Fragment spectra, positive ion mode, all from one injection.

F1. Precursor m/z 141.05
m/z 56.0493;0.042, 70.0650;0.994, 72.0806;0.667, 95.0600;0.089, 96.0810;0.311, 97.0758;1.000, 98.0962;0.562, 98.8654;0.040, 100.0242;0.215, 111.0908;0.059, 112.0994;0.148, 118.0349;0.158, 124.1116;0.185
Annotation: Unassigned. tR 990 s.

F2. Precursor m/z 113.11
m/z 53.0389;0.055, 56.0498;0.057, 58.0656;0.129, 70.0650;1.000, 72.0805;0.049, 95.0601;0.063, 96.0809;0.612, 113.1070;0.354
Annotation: Unassigned. tR 968 s.

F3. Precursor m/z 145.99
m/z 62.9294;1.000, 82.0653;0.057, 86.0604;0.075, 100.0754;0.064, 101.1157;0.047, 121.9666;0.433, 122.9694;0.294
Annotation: Reads as inorganic or metal-containing ion. tR 971 s.

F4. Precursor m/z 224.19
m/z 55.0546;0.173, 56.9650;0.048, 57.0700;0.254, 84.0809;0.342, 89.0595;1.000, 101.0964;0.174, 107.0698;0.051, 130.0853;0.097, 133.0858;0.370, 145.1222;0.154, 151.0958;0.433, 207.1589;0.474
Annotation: Unassigned. tR 974 s.

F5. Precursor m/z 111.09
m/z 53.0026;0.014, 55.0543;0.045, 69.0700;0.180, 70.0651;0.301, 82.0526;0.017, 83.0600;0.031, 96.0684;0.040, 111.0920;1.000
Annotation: Low-mass fragments fit 83.0600 C4H7N2+, 70.0651 C4H8N+, 69.0700 C5H9+, 55.0543 C4H7+. Often a marker: 70.0651 (proline immonium); isomers are possible. tR 990 s.

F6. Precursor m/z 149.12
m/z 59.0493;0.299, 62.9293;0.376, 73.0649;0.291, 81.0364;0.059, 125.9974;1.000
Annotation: No confident match or formula. tR 973 s.

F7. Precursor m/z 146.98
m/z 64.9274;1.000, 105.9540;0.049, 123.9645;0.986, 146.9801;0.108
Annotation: Reads as inorganic or metal-containing ion. tR 985 s.

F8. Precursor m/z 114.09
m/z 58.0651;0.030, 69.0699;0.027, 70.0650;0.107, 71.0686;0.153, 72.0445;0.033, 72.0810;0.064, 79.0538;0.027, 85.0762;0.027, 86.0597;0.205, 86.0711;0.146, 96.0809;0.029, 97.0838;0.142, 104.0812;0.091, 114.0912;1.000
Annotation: Low-mass fragments fit 96.0809 C6H10N+, 86.0711 C3H8N3+, 86.0597 C4H8NO+, 85.0762 C4H9N2+, 72.0810 C4H10N+, 72.0445 C3H6NO+, 70.0650 C4H8N+, 69.0699 C5H9+, 58.0651 C3H8N+. Often a marker: 70.0650 (proline immonium); isomers are possible. tR 988 s.

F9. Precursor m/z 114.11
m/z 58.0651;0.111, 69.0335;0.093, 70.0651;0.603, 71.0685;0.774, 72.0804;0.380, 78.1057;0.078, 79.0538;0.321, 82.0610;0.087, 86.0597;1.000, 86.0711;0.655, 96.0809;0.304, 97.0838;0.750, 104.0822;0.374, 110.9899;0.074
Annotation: No confident match or formula. tR 991 s.

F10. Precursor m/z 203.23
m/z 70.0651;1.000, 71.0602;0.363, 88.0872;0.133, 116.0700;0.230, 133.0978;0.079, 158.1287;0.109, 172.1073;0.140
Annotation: Not annotated. tR 968 s.

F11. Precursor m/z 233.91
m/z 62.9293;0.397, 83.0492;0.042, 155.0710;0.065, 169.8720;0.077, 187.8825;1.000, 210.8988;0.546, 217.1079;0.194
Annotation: Reads as inorganic or metal-containing ion. tR 982 s.

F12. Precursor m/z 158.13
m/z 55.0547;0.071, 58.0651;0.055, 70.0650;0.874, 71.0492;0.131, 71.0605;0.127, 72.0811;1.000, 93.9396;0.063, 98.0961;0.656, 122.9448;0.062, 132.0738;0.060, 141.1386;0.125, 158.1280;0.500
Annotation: Low-mass fragments fit 98.0961 C6H12N+, 72.0811 C4H10N+, 71.0605 C3H7N2+, 71.0492 C4H7O+, 70.0650 C4H8N+, 58.0651 C3H8N+, 55.0547 C4H7+. Often a marker: 70.0650 (proline immonium); isomers are possible. tR 984 s.

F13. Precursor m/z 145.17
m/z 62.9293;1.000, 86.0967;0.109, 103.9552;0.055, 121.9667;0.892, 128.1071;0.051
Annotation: Low-mass fragments fit 86.0967 C5H12N+. tR 981 s.

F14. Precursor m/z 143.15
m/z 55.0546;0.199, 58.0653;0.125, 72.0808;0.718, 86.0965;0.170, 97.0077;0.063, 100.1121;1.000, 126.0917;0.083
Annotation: The ion at 72.0808 would be the monomer if this is a proton-bound dimer. tR 970 s.

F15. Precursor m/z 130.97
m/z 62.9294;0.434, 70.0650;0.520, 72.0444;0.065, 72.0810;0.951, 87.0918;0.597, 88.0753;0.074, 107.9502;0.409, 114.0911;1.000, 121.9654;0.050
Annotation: Reads as inorganic or metal-containing ion. This scan alone may not settle the call. tR 989 s.

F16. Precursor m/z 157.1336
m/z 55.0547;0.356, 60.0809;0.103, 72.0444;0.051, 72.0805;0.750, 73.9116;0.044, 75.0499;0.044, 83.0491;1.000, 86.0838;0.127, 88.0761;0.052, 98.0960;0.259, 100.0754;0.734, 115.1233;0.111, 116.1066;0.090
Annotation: Low-mass fragments fit 116.1066 C6H14NO+, 115.1233 C6H15N2+, 100.0754 C5H10NO+, 98.0960 C6H12N+, 88.0761 C4H10NO+, 83.0491 C5H7O+, 72.0805 C4H10N+, 72.0444 C3H6NO+, 60.0809 C3H10N+, 55.0547 C4H7+. tR 967 s.

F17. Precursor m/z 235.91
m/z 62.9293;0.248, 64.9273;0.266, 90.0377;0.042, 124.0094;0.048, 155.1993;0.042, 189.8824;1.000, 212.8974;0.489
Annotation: Reads as inorganic or metal-containing ion. tR 967 s.

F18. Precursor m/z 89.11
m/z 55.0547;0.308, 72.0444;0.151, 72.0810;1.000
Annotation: No confident match or formula. tR 984 s.

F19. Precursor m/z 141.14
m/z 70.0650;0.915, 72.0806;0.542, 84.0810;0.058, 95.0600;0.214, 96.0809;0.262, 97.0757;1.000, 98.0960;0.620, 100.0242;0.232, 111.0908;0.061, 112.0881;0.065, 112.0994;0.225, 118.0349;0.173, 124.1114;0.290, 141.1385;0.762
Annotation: Low-mass fragments fit 98.0960 C6H12N+, 97.0757 C5H9N2+, 96.0809 C6H10N+, 84.0810 C5H10N+, 72.0806 C4H10N+, 70.0650 C4H8N+. Often a marker: 70.0650 (proline immonium); isomers are possible. tR 991 s.

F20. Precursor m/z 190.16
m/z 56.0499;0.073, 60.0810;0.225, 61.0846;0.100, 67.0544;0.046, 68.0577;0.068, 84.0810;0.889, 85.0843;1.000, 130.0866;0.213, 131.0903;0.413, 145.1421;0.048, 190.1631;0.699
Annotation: Low-mass fragments fit 84.0810 C5H10N+, 60.0810 C3H10N+, 56.0499 C3H6N+. Often a marker: 84.0810 (lysine or pipecolate immonium); isomers are possible. tR 977 s.

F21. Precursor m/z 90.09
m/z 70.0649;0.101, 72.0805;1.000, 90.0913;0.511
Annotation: Low-mass fragments fit 72.0805 C4H10N+. tR 976 s.

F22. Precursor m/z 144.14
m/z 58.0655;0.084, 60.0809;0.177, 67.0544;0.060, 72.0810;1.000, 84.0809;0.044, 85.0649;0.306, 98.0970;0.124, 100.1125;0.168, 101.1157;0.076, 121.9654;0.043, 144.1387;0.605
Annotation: Low-mass fragments fit 100.1125 C6H14N+, 98.0970 C6H12N+, 85.0649 C5H9O+, 72.0810 C4H10N+, 60.0809 C3H10N+, 58.0655 C3H8N+. tR 977 s.

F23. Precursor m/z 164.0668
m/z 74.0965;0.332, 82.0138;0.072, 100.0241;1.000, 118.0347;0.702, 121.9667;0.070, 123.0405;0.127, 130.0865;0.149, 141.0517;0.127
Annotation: Likely magnesium adduct ion: MgC6H10N3O+. tR 981 s.

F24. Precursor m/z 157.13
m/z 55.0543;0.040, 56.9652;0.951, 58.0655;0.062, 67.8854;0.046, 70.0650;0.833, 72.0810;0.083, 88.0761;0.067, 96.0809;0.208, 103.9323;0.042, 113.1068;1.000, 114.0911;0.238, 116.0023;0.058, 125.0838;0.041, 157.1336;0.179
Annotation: Low-mass fragments fit 113.1068 C6H13N2+. tR 983 s.

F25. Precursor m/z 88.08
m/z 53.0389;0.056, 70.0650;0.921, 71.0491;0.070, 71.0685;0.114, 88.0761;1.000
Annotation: Unknown. tR 974 s.

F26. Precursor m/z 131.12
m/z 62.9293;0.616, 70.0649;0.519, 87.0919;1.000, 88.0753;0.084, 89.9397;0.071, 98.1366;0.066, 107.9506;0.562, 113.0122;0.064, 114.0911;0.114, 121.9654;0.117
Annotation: Low-mass fragments fit 87.0919 C4H11N2+. tR 967 s.

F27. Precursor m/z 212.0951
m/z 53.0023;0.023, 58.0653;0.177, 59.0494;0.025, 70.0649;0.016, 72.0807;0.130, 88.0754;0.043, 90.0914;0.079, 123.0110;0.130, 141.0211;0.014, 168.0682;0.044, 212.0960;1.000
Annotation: Low-mass fragments fit 90.0914 C4H12NO+, 88.0754 C4H10NO+, 72.0807 C4H10N+, 70.0649 C4H8N+, 59.0494 C3H7O+, 58.0653 C3H8N+. tR 979 s.

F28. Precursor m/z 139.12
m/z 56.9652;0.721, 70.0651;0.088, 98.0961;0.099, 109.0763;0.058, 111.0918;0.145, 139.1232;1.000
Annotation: Unassigned. tR 985 s.

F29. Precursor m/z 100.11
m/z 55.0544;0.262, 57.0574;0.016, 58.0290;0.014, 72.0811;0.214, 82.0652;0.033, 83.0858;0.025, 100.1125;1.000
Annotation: Unknown. tR 988 s.

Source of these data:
Organism: Homo sapiens
MS platform: Q Exactive
Study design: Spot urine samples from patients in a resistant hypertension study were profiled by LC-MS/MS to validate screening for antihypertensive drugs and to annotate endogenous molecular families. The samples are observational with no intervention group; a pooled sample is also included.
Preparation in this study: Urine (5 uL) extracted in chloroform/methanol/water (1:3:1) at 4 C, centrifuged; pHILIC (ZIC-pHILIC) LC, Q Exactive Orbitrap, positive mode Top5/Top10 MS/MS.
Sample: clinical group: resistant hypertension patients; smoking: NonSmoker; extract: chloroform/methanol/water (1:3:1); material: urine; method: pHILIC, Q Exactive, positive mode MS/MS
Study: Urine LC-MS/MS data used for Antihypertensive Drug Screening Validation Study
Tags: urine, drug screening, metabolomics, antihypertensives, human, metabolism
